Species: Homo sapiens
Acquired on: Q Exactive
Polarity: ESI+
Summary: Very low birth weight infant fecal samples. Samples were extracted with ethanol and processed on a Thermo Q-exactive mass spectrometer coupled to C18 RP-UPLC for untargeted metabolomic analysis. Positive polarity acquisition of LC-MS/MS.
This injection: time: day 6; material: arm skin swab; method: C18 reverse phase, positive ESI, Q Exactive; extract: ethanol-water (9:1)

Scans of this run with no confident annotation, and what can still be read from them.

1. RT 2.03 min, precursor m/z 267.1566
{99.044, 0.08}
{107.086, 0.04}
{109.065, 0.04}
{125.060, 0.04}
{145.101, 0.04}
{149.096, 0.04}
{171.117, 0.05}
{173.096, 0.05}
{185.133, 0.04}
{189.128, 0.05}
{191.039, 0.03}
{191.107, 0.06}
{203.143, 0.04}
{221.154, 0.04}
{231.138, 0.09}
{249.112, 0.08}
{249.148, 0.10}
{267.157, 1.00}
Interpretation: Composition C15H23O4+; not identified further. A better scan would help confirm this.
Fragment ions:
  267.157 C15H23O4+ (precursor)
  249.148 C15H21O3+ loss of H2O
  231.138 C15H19O2+ loss of 2 H2O
  221.154 C14H21O2+ loss of CH2O2
  203.143 C14H19O+ loss of CH2O2 + H2O
  191.107 C12H15O2+ loss of C3H8O2
  189.128 C13H17O+ loss of C2H6O3
  185.133 C14H17+ loss of CH6O4
  173.096 C12H13O+ loss of C3H10O3
  171.117 C13H15+ loss of C2H8O4
  149.096 C10H13O+
  145.101 C11H13+
  125.060 C7H9O2+
  109.065 C7H9O+
  107.086 C8H11+
  99.044 C5H7O2+

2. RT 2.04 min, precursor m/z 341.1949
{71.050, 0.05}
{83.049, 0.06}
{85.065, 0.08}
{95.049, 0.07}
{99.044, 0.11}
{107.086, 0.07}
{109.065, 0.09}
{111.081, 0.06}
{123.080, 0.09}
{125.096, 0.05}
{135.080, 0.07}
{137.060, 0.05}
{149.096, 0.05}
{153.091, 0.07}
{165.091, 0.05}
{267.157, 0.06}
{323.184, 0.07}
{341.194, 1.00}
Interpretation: Composition C18H29O6+; not identified further. A better scan would help confirm this.
Fragment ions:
  341.194 C18H29O6+ (precursor)
  323.184 C18H27O5+ loss of H2O
  165.091 C10H13O2+
  153.091 C9H13O2+
  149.096 C10H13O+
  137.060 C8H9O2+
  135.080 C9H11O+
  111.081 C7H11O+
  109.065 C7H9O+
  107.086 C8H11+
  99.044 C5H7O2+
  95.049 C6H7O+
  85.065 C5H9O+
  83.049 C5H7O+
  71.050 C4H7O+

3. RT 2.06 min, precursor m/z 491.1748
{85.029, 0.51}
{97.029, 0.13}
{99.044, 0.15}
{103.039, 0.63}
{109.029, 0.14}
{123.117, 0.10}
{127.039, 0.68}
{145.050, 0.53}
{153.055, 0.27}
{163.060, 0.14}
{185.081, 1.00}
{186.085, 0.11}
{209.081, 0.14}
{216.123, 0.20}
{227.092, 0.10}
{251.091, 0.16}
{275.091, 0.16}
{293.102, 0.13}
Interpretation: Likely formula C21H30O13 ([M+H]+, ion C21H31O13+). Class: Saccharolipids. A better scan would help confirm this.
Fragment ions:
  293.102 C15H17O6+
  251.091 C13H15O5+
  227.092 C11H15O5+
  209.081 C11H13O4+
  185.081 C9H13O4+
  163.060 C6H11O5+
  153.055 C8H9O3+
  145.050 C6H9O4+
  127.039 C6H7O3+
  123.117 C9H15+
  109.029 C6H5O2+
  103.039 C4H7O3+
  99.044 C5H7O2+
  97.029 C5H5O2+
  85.029 C4H5O2+
Structure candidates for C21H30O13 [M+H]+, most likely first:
  COc1cc(OC2OC(COC(=O)CC(C)(O)CC(=O)O)C(O)C(O)C2O)cc(OC)c1OC (in silico) (19%)
  something else (81%)

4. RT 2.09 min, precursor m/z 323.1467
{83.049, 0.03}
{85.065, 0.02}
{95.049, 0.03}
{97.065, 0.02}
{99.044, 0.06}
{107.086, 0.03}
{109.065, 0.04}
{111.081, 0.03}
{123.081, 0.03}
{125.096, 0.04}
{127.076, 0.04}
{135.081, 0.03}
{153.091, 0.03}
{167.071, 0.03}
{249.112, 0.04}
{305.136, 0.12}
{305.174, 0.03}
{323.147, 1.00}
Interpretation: Likely formula C15H24O6 ([M+Na]+, ion C15H24NaO6+).
Fragment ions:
  323.147 C15H24NaO6+ (precursor)
  305.136 C15H22NaO5+ loss of H2O
  249.112 C14H17O4+ loss of CH7NaO2
  167.071 C9H11O3+
  153.091 C9H13O2+
  135.081 C9H11O+
  127.076 C7H11O2+
  111.081 C7H11O+
  109.065 C7H9O+
  107.086 C8H11+
  99.044 C5H7O2+
  97.065 C6H9O+
  95.049 C6H7O+
  85.065 C5H9O+
  83.049 C5H7O+

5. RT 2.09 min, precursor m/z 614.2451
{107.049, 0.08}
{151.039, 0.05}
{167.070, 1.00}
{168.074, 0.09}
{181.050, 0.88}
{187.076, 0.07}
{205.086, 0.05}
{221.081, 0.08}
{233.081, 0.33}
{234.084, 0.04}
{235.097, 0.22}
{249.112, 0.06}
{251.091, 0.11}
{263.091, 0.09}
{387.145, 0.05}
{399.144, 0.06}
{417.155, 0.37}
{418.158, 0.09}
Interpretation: [M+NH4]+ of C28H36O14; a weak lead is COc1cc(C(=O)C2COC(c3cc(OC)c(OC4OC(CO)C(O)C(O)C4O)c(OC)c3)C2CO)cc(OC)c1O or something close to it. Class: Lignan glycosides.
Fragment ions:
  417.155 C22H25O8+
  387.145 C21H23O7+
  263.091 C14H15O5+
  251.091 C13H15O5+
  249.112 C14H17O4+
  235.097 C13H15O4+
  233.081 C13H13O4+
  221.081 C12H13O4+
  205.086 C12H13O3+
  187.076 C12H11O2+
  181.050 C9H9O4+
  167.070 C9H11O3+
  151.039 C8H7O3+
  107.049 C7H7O+

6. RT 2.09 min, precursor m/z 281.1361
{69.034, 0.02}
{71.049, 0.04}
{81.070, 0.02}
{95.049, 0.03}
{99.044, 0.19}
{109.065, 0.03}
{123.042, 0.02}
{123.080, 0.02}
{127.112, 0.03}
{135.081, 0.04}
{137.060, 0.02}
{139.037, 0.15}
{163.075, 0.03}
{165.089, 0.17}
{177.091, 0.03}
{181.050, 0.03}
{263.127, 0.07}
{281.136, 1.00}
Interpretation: Likely formula C13H22O5 ([M+Na]+, ion C13H22NaO5+).
Fragment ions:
  281.136 C13H22NaO5+ (precursor)
  263.127 C13H20NaO4+ loss of H2O
  177.091 C11H13O2+
  165.089 C8H14NaO2+
  163.075 C10H11O2+
  139.037 C5H8NaO3+
  137.060 C8H9O2+
  135.081 C9H11O+
  127.112 C8H15O+
  123.042 C5H8NaO2+
  109.065 C7H9O+
  99.044 C5H7O2+
  95.049 C6H7O+
  81.070 C6H9+
  71.049 C4H7O+
  69.034 C4H5O+

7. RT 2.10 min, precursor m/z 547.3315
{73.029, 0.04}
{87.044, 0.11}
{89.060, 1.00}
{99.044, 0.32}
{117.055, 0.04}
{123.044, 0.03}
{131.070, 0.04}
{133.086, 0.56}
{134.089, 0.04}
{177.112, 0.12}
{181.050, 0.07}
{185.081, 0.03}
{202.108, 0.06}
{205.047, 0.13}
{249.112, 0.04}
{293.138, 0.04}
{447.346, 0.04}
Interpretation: Likely dodecaethylene glycol, OCCOCCOCCOCCOCCOCCOCCOCCOCCOCCOCCOCCO (C24H50O13, [M+H]+).
Fragment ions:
  249.112 C14H17O4+
  181.050 C9H9O4+
  177.112 C8H17O4+ (*CCOCCOCCOCCO)
  133.086 C6H13O3+ (*CCOCCOCCO)
  117.055 C5H9O3+
  99.044 C5H7O2+
  89.060 C4H9O2+ (*CCOCCO)
  87.044 C4H7O2+
  73.029 C3H5O2+
Structure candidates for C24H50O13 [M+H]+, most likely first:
  dodecaethylene glycol, OCCOCCOCCOCCOCCOCCOCCOCCOCCOCCOCCOCCO (79%)
  something else (21%)

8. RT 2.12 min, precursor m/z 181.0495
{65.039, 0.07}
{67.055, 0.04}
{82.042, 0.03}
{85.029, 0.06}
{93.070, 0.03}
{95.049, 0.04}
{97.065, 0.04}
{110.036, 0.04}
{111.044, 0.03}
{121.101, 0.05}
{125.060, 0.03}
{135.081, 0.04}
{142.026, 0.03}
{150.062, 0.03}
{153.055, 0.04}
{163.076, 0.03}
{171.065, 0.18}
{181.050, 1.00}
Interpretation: [M+H-H2O]+ of C9H10O5; best candidate, uncertain: Syringic acid, COc1cc(C(=O)O)cc(OC)c1O.
Fragment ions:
  181.050 C9H9O4+ (precursor)
  153.055 C8H9O3+ loss of CO
  125.060 C7H9O2+ loss of C2O2
  111.044 C6H7O2+ loss of C3H2O2
  97.065 C6H9O+ loss of C3O3
  95.049 C6H7O+ loss of C3H2O3
  93.070 C7H9+ loss of C2O4
  85.029 C4H5O2+ loss of C5H4O2
  67.055 C5H7+
  65.039 C5H5+
Structure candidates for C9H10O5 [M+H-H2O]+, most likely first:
  Syringic acid, COc1cc(C(=O)O)cc(OC)c1O (57%)
  3-Hydroxy-4,5-dimethoxybenzoic acid, COc1cc(C(=O)O)cc(O)c1OC (5%)
  something else (38%)

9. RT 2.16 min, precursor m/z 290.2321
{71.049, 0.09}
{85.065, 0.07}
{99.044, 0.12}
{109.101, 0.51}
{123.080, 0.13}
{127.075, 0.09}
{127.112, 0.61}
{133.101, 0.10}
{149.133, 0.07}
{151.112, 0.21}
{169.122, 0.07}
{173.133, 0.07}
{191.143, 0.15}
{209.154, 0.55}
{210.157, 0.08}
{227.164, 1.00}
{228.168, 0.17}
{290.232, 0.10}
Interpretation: Likely formula C15H28O4 ([M+NH4]+, ion C15H32NO4+).
Fragment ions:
  290.232 C15H32NO4+ (precursor)
  227.164 C13H23O3+ loss of C2H9NO
  209.154 C13H21O2+ loss of C2H11NO2
  191.143 C13H19O+ loss of C2H13NO3
  173.133 C13H17+
  151.112 C10H15O+
  149.133 C11H17+
  133.101 C10H13+
  127.112 C8H15O+
  127.075 C7H11O2+
  109.101 C8H13+
  99.044 C5H7O2+
  85.065 C5H9O+
  71.049 C4H7O+

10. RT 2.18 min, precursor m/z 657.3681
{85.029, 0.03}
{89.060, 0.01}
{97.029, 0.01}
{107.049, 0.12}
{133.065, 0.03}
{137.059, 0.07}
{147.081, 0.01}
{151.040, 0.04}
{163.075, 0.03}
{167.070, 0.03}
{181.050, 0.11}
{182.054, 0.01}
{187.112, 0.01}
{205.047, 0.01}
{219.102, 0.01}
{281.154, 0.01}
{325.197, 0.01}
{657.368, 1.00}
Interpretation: Likely HO-PEG14-OH, OCCOCCOCCOCCOCCOCCOCCOCCOCCOCCOCCOCCOCCOCCO (C28H58O15, [M+Na]+). A better scan would help confirm this.
Fragment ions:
  657.368 C28H58NaO15+ (precursor)
  219.102 C13H15O3+
  187.112 C13H15O+
  181.050 C9H9O4+
  167.070 C9H11O3+
  163.075 C10H11O2+
  151.040 C8H7O3+
  147.081 C10H11O+
  137.059 C8H9O2+
  133.065 C9H9O+
  107.049 C7H7O+
  97.029 C5H5O2+
  89.060 C4H9O2+ (*CCOCCO)
  85.029 C4H5O2+
Structure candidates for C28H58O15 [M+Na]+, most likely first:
  HO-PEG14-OH, OCCOCCOCCOCCOCCOCCOCCOCCOCCOCCOCCOCCOCCOCCO (72%)
  something else (28%)

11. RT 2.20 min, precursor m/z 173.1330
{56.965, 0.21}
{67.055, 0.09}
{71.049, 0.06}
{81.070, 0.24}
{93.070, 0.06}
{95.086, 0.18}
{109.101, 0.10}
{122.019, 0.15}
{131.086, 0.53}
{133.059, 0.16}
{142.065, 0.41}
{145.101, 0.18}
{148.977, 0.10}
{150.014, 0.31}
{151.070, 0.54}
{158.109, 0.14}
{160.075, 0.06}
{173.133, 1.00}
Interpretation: Composition C13H17+; not identified further. A better scan would help confirm this.

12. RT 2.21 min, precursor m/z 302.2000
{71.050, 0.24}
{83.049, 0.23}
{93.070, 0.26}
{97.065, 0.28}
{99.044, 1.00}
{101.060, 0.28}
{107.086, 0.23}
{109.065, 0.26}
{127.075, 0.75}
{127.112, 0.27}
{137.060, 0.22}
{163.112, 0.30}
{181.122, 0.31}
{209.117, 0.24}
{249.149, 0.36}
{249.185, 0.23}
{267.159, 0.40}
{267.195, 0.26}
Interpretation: Low-mass fragments fit 107.086 C8H11+, 93.070 C7H9+.

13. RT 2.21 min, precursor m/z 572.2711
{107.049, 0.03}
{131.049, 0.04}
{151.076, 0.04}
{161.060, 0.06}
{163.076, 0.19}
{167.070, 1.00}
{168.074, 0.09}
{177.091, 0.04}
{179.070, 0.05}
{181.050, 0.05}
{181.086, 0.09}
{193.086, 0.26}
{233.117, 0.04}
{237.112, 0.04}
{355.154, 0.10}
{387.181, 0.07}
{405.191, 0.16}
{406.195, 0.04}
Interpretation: [M+NH4]+ of C27H38O12; a weak lead is Ssioriside, COc1cc(CC(CO)C(COC2OCC(O)C(O)C2O)Cc2cc(OC)c(O)c(OC)c2)cc(OC)c1O or something close to it. Class: Lignan glycosides.
Fragment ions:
  405.191 C22H29O7+
  237.112 C13H17O4+
  233.117 C14H17O3+
  193.086 C11H13O3+
  181.086 C10H13O3+
  181.050 C9H9O4+
  179.070 C10H11O3+
  167.070 C9H11O3+
  163.076 C10H11O2+
  161.060 C10H9O2+
  151.076 C9H11O2+
Structure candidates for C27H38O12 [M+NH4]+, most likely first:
  Ssioriside, COc1cc(CC(CO)C(COC2OCC(O)C(O)C2O)Cc2cc(OC)c(O)c(OC)c2)cc(OC)c1O (69%)
  something else (31%)

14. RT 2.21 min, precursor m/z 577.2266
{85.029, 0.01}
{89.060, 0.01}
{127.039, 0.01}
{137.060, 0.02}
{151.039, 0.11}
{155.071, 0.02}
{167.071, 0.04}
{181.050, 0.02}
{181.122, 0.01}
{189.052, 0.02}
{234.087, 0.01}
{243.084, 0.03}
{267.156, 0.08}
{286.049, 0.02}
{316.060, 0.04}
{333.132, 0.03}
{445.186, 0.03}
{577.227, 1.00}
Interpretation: Best ion formula, uncertain: C27H38NaO12+.
Fragment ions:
  577.227 C27H38NaO12+ (precursor)
  267.156 C13H24NaO4+
  243.084 C9H16NaO6+
  189.052 C9H10NaO3+
  181.122 C11H17O2+
  181.050 C9H9O4+
  167.071 C9H11O3+
  155.071 C8H11O3+
  151.039 C8H7O3+
  137.060 C8H9O2+
  127.039 C6H7O3+
  89.060 C4H9O2+
  85.029 C4H5O2+
Structure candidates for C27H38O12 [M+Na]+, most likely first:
  Ssioriside, COc1cc(CC(CO)C(COC2OCC(O)C(O)C2O)Cc2cc(OC)c(O)c(OC)c2)cc(OC)c1O (20%)
  COc1cc(CC(COC2OCC(O)C(O)C2O)Oc2c(OC)cc(CCCO)cc2OC)cc(OC)c1O (in silico) (3%)
  something else (77%)

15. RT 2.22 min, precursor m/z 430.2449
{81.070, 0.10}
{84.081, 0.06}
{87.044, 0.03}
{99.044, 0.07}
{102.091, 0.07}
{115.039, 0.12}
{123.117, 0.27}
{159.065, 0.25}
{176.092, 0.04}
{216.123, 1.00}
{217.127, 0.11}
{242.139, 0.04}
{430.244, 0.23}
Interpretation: Likely COC(=O)CCC(=O)OCCN1C(C)(C)CC(OC(=O)CCC(=O)OC)CC1(C)C (C21H35NO8, [M+H]+). Class: Carboxylic acids and derivatives.
Fragment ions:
  430.244 C21H36NO8+ (precursor)
  216.123 C10H18NO4+
  176.092 C7H14NO4+
  159.065 C7H11O4+ (*CCOC(=O)CCC(=O)OC)
  123.117 C9H15+
  115.039 C5H7O3+ (*C(=O)CCC(=O)OC)
  102.091 C5H12NO+
  99.044 C5H7O2+
  84.081 C5H10N+ tetrahydropyridinium (piperidine type)
  81.070 C6H9+
Structure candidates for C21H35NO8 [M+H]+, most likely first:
  COC(=O)CCC(=O)OCCN1C(C)(C)CC(OC(=O)CCC(=O)OC)CC1(C)C (77%)
  something else (23%)

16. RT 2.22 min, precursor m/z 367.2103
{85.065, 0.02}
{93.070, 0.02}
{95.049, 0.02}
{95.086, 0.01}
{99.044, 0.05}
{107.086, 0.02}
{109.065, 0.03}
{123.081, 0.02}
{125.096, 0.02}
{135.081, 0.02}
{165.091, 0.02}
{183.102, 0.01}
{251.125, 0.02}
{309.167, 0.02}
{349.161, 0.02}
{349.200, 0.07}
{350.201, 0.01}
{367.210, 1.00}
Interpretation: Tentatively the lipid FA 18:2;O4 (C18H32O6, [M+Na]+).
Fragment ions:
  367.210 C18H32NaO6+ (precursor)
  349.200 C18H30NaO5+ loss of H2O
  309.167 C15H26NaO5+ loss of C3H6O
  251.125 C12H20NaO4+
  183.102 C10H15O3+
  165.091 C10H13O2+
  135.081 C9H11O+
  109.065 C7H9O+
  107.086 C8H11+
  99.044 C5H7O2+
  95.086 C7H11+
  95.049 C6H7O+
  93.070 C7H9+
  85.065 C5H9O+

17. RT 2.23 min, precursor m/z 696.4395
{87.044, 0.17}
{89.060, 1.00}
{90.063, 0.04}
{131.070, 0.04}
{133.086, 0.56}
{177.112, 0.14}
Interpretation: Likely HO-PEG15-OH, OCCOCCOCCOCCOCCOCCOCCOCCOCCOCCOCCOCCOCCOCCOCCO (C30H62O16, [M+NH4]+). Class: Organooxygen compounds.
Fragment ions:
  177.112 C8H17O4+ (*CCOCCOCCOCCO)
  133.086 C6H13O3+ (*CCOCCOCCO)
  131.070 C6H11O3+
  89.060 C4H9O2+ (*CCOCCO)
  87.044 C4H7O2+
Structure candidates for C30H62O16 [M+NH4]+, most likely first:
  HO-PEG15-OH, OCCOCCOCCOCCOCCOCCOCCOCCOCCOCCOCCOCCOCCOCCOCCO (89%)
  something else (11%)

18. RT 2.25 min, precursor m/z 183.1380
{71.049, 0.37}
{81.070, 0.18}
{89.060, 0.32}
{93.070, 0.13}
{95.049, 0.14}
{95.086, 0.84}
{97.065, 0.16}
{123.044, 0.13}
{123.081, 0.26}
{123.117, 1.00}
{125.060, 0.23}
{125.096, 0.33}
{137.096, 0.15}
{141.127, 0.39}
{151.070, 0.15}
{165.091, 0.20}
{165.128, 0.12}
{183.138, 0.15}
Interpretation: Likely formula C11H18O2 ([M+H]+, ion C11H19O2+).
Fragment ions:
  183.138 C11H19O2+ (precursor)
  165.128 C11H17O+ loss of H2O
  141.127 C9H17O+ loss of C2H2O
  137.096 C9H13O+ loss of C2H6O
  125.060 C7H9O2+ loss of C4H10
  123.117 C9H15+ loss of C2H4O2
  97.065 C6H9O+ loss of C5H10O
  95.086 C7H11+ loss of C4H8O2
  95.049 C6H7O+ loss of C5H12O
  93.070 C7H9+ loss of C4H10O2
  81.070 C6H9+
  71.049 C4H7O+
Structure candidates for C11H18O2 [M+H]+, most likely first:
  6-(3-hexenyl)tetrahydro-2H-pyran-2-one, CCC=CCCC1CCCC(=O)O1 (11%)
  something else (89%)

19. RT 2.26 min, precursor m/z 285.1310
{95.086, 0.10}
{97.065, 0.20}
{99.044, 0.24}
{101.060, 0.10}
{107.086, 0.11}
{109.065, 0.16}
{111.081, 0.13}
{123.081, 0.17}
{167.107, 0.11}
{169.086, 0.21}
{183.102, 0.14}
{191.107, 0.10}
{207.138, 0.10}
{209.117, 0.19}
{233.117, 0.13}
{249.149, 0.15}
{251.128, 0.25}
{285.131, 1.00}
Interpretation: Best ion formula, uncertain: C14H21O6+. This ion alone may not settle the call.
Fragment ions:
  285.131 C14H21O6+ (precursor)
  209.117 C12H17O3+ loss of C2H4O3
  207.138 C13H19O2+ loss of CH2O4
  191.107 C12H15O2+ loss of C2H6O4
  183.102 C10H15O3+
  169.086 C9H13O3+
  167.107 C10H15O2+
  111.081 C7H11O+
  109.065 C7H9O+
  107.086 C8H11+
  101.060 C5H9O2+
  99.044 C5H7O2+
  97.065 C6H9O+
  95.086 C7H11+

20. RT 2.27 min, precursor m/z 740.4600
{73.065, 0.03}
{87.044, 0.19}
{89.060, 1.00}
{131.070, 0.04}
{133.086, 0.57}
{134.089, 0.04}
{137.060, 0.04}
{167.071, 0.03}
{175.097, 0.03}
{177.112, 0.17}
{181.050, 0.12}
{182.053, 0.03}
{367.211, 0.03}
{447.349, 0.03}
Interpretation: Likely HO-PEG16-OH, OCCOCCOCCOCCOCCOCCOCCOCCOCCOCCOCCOCCOCCOCCOCCOCCO (C32H66O17, [M+NH4]+). Class: Organooxygen compounds.
Fragment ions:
  181.050 C9H9O4+
  177.112 C8H17O4+ (*CCOCCOCCOCCO)
  133.086 C6H13O3+ (*CCOCCOCCO)
  131.070 C6H11O3+
  89.060 C4H9O2+ (*CCOCCO)
  87.044 C4H7O2+
Structure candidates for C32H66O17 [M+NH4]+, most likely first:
  HO-PEG16-OH, OCCOCCOCCOCCOCCOCCOCCOCCOCCOCCOCCOCCOCCOCCOCCOCCO (83%)
  something else (17%)

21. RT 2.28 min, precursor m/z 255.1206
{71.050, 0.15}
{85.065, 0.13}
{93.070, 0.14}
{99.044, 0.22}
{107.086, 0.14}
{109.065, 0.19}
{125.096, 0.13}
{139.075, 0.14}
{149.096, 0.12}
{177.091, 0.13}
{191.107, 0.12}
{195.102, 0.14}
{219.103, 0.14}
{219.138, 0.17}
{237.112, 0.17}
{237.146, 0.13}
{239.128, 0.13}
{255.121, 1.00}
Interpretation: Best ion formula, uncertain: C13H19O5+. A better scan would help confirm this.
Fragment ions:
  255.121 C13H19O5+ (precursor)
  237.112 C13H17O4+ loss of H2O
  219.103 C13H15O3+ loss of 2 H2O
  195.102 C11H15O3+ loss of C2H4O2
  191.107 C12H15O2+ loss of CH2O2 + H2O
  177.091 C11H13O2+ loss of C2H6O3
  149.096 C10H13O+
  139.075 C8H11O2+
  109.065 C7H9O+
  107.086 C8H11+
  99.044 C5H7O2+
  93.070 C7H9+
  85.065 C5H9O+
  71.050 C4H7O+

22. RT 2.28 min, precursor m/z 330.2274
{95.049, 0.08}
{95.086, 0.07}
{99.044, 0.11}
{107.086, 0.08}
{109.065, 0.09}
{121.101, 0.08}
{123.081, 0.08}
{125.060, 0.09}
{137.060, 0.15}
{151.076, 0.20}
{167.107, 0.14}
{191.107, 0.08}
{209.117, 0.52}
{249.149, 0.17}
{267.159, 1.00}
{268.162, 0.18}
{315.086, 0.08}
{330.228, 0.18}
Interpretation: Likely formula C17H28O5 ([M+NH4]+, ion C17H32NO5+).
Fragment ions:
  330.228 C17H32NO5+ (precursor)
  267.159 C15H23O4+ loss of C2H9NO
  249.149 C15H21O3+ loss of C2H11NO2
  167.107 C10H15O2+
  151.076 C9H11O2+
  137.060 C8H9O2+
  125.060 C7H9O2+
  109.065 C7H9O+
  107.086 C8H11+
  99.044 C5H7O2+
  95.086 C7H11+
  95.049 C6H7O+
Structure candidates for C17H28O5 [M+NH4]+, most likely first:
  Arteether, CCOC1OC2OC3(C)CCC4C(C)CCC(C1C)C24OO3 (23%)
  something else (77%)

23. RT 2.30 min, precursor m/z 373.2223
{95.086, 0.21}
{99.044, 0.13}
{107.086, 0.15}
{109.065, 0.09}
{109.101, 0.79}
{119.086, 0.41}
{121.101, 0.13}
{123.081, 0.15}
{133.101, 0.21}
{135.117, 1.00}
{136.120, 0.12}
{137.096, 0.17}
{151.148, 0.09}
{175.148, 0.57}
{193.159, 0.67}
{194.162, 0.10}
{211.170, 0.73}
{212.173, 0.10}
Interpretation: Likely formula C19H32O7 ([M+H]+, ion C19H33O7+). Class: Fatty Acyls.
Fragment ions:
  211.170 C13H23O2+
  193.159 C13H21O+
  175.148 C13H19+
  151.148 C11H19+
  137.096 C9H13O+
  135.117 C10H15+
  133.101 C10H13+
  119.086 C9H11+
  109.101 C8H13+
  109.065 C7H9O+
  107.086 C8H11+
  99.044 C5H7O2+
  95.086 C7H11+
Structure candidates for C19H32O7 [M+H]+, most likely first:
  CC1=CC(=O)CC(C)(C)C1CCC(C)OC1OC(CO)C(O)C(O)C1O (12%)
  something else (88%)

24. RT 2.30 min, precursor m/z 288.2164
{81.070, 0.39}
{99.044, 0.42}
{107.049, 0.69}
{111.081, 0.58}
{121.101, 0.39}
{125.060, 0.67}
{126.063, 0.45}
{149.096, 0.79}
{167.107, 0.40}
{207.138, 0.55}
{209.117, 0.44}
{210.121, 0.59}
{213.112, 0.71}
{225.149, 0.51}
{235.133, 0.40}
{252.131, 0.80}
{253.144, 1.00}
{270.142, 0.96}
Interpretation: Composition C15H30NO4+; not identified further. A better scan would help confirm this.
Fragment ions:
  225.149 C13H21O3+ loss of C2H9NO
  207.138 C13H19O2+ loss of C2H11NO2
  149.096 C10H13O+
  125.060 C7H9O2+
  111.081 C7H11O+
  107.049 C7H7O+
  99.044 C5H7O2+
  81.070 C6H9+

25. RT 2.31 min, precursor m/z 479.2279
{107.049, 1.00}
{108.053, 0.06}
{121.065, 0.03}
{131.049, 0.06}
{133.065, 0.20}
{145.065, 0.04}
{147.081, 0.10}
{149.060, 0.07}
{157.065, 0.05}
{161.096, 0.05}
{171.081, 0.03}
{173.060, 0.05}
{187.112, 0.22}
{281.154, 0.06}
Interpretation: [M+H]+ of C25H34O9; a weak lead is OCC1OC(OC(CCc2ccc(O)cc2)CC(O)CCc2ccc(O)cc2)C(O)C(O)C1O or something close to it.
Fragment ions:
  281.154 C19H21O2+
  187.112 C13H15O+
  173.060 C11H9O2+
  161.096 C11H13O+
  157.065 C11H9O+
  149.060 C9H9O2+
  147.081 C10H11O+
  145.065 C10H9O+
  133.065 C9H9O+
  131.049 C9H7O+
  107.049 C7H7O+
Structure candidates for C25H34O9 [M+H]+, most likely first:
  OCC1OC(OC(CCc2ccc(O)cc2)CC(O)CCc2ccc(O)cc2)C(O)C(O)C1O (60%)
  OCC1OC(OC(CCCCc2ccc(O)c(O)c2)CCc2ccc(O)cc2)C(O)C(O)C1O (5%)
  something else (35%)
